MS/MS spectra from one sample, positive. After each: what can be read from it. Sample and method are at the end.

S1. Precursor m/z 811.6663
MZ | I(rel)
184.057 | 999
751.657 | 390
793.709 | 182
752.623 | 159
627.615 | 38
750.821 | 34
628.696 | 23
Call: The ion is C47H92N2O6P+. This scan alone may not settle the call. Much of the strong signal is not assigned to this ion. Retention 1343 s.

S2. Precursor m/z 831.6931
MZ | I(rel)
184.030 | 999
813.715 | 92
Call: Best ion formula, uncertain: C47H96N2O7P+. This scan alone may not settle the call. Retention 1346 s.

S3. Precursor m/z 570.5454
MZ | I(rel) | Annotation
570.547 | 999 | C35H72NO4+ (precursor)
95.085 | 405 | C7H11+
109.101 | 262 | C8H13+
272.297 | 210 | 
121.101 | 205 | C9H13+
135.117 | 205 | C10H15+
225.222 | 193 | C15H29O+
123.117 | 130 | C9H15+
254.286 | 119 | 
97.101 | 104 | C7H13+
149.133 | 96 | C11H17+
137.133 | 61 | C10H17+
111.117 | 59 | C8H15+
107.085 | 56 | C8H11+
93.070 | 50 | C7H9+
96.092 | 44 | 
207.211 | 37 | C15H27+
172.208 | 35 | 
158.192 | 32 | 
151.148 | 32 | C11H19+
273.300 | 30 | 
139.112 | 28 | C9H15O+
Call: Best ion formula, uncertain: C35H72NO4+. This scan alone may not settle the call. Retention 1350 s.

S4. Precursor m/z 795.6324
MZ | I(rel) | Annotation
612.569 | 999 | 
613.573 | 355 | 
736.563 | 355 | C41H80NNaO6P+
146.982 | 204 | C2H5NaO4P+
737.566 | 137 | 
614.578 | 39 | 
572.577 | 33 | 
590.588 | 28 | 
795.637 | 21 | C44H89N2NaO6P+ (precursor)
Call: Likely formula C44H89N2O6P ([M+Na]+, ion C44H89N2NaO6P+). Likely class: Sphingolipids. Retention 1354 s.

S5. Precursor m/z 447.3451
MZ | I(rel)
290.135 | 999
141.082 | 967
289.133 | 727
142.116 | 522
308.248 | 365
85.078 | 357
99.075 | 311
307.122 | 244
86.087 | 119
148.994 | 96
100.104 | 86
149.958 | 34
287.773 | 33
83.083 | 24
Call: Best ion formula, uncertain: C28H47O4+. This scan alone may not settle the call. Much of the strong signal is not assigned to this ion. Retention 1366 s.

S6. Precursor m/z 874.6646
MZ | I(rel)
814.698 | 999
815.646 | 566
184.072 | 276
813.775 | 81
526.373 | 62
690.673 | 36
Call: Best ion formula, uncertain: C52H93NO7P+. This scan alone may not settle the call. Retention 1370 s.

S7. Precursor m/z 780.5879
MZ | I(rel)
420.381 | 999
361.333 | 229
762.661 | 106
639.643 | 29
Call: Best ion formula, uncertain: C45H83NO7P+. This scan alone may not settle the call. Retention 1377 s.

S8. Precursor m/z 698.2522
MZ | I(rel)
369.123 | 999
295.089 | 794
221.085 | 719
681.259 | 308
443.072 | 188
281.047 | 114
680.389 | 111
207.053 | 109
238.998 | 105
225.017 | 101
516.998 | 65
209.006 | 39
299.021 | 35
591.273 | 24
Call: Likely siloxane background ion. This scan alone may not settle the call. Retention 1380 s.

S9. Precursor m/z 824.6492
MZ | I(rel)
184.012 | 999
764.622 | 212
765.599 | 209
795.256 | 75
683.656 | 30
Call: The ion is C48H91NO7P+. This scan alone may not settle the call. Retention 1380 s.

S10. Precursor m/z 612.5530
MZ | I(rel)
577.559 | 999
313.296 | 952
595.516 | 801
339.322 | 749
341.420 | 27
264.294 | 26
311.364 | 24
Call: The ion is C37H74NO5+. This scan alone may not settle the call. Retention 1391 s.

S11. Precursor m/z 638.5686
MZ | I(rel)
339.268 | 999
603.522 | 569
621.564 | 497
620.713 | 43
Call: Best ion formula, uncertain: C39H76NO5+. Retention 1392 s.

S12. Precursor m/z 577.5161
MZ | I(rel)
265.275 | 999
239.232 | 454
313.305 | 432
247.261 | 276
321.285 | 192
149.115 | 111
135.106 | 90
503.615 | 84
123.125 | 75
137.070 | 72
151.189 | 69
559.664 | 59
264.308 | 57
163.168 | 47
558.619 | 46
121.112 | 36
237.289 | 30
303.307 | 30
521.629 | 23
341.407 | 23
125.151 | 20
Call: Best ion formula, uncertain: C37H69O4+. This scan alone may not settle the call. Much of the strong signal is not assigned to this ion. Retention 1393 s.

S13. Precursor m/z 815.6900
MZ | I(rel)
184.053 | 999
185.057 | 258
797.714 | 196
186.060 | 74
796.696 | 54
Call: Best ion formula, uncertain: C47H94N2O6P+. The selected precursor is its M+2 isotope peak. Retention 1396 s.

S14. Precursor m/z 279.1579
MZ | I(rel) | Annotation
149.023 | 999 | C8H5O3+
262.180 | 59 | 
Call: Likely formula C16H22O4 ([M+H]+, ion C16H23O4+). Retention 1403 s.
Candidates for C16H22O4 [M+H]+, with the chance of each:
  Dibutyl phthalate, CCCCOC(=O)c1ccccc1C(=O)OCCCC (0.27)
  Diisobutyl phthalate, CC(C)COC(=O)c1ccccc1C(=O)OCC(C)C (0.07)
  Octyl hydrogen phthalate, CCCCCCCCOC(=O)c1ccccc1C(=O)O (0.06)
  not listed (0.60)

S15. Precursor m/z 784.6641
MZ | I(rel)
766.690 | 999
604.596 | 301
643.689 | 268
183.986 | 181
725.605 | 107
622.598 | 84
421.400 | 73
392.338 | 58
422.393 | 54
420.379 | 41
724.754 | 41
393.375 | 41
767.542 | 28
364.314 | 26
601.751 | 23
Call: Best ion formula, uncertain: C46H90NO8+. Much of the strong signal is not assigned to this ion. Retention 1411 s.

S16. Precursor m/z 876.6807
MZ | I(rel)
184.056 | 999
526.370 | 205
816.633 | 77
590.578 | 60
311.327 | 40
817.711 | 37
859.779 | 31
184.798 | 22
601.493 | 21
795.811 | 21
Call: Best ion formula, uncertain: C52H95NO7P+. This scan alone may not settle the call. Much of the strong signal is not assigned to this ion. Retention 1420 s.

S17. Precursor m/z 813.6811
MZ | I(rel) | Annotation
184.028 | 999 | C8H9O3P+•
795.704 | 176 | 
753.606 | 153 | C44H84NO6P+•
784.301 | 51 | 
754.609 | 50 | 
783.421 | 42 | 
628.553 | 26 | 
Call: Likely the lipid SM 42:2;O2 (C47H93N2O6P, [M+H]+). This scan alone may not settle the call. Retention 1422 s.

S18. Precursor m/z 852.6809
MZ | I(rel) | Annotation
184.044 | 999 | 
792.699 | 109 | 
793.684 | 56 | C49H94O5P+
566.500 | 33 | 
Call: Likely the lipid PC O-42:4 (C50H94NO7P, [M+H]+). This scan alone may not settle the call. Retention 1433 s.

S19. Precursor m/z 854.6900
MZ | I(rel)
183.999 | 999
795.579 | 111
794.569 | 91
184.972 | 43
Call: Best ion formula, uncertain: C50H95NO7P+. The selected precursor is its M+2 isotope peak. Retention 1437 s.

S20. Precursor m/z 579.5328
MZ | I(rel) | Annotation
579.535 | 999 | C37H71O4+ (precursor)
95.085 | 331 | C7H11+
109.101 | 248 | C8H13+
123.117 | 157 | C9H15+
239.237 | 137 | C16H31O+
97.101 | 137 | C7H13+
137.133 | 82 | C10H17+
267.269 | 81 | C18H35O+
111.117 | 70 | C8H15+
151.148 | 36 | C11H19+
221.227 | 27 | C16H29+
125.133 | 27 | C9H17+
249.258 | 25 | C18H33+
165.164 | 22 | C12H21+
96.089 | 17 | 
240.241 | 16 | 
110.104 | 14 | 
268.272 | 12 | 
179.180 | 11 | 
124.120 | 9 | 
138.136 | 8 | 
99.080 | 7 | 
Call: Best ion formula, uncertain: C37H71O4+. Retention 1440 s.

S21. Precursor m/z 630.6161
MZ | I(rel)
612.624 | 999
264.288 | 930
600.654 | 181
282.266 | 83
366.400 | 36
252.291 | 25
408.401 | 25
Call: The ion is C42H80NO2+. This scan alone may not settle the call. Much of the strong signal is not assigned to this ion. Retention 1457 s.

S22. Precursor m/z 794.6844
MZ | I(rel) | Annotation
614.637 | 999 | 
264.249 | 689 | 
632.636 | 309 | C42H82NO2+
616.600 | 170 | C41H78NO2+
602.630 | 50 | 
368.366 | 36 | 
Call: Likely the lipid HexCer 42:1;O2 (C48H93NO8, [M+H-H2O]+). Retention 1458 s.

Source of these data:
Species: Homo sapiens
Instrument: LTQ Velos ETD
Material: blood plasma
Method: LC-MS/MS lipidomics positive mode
Clinical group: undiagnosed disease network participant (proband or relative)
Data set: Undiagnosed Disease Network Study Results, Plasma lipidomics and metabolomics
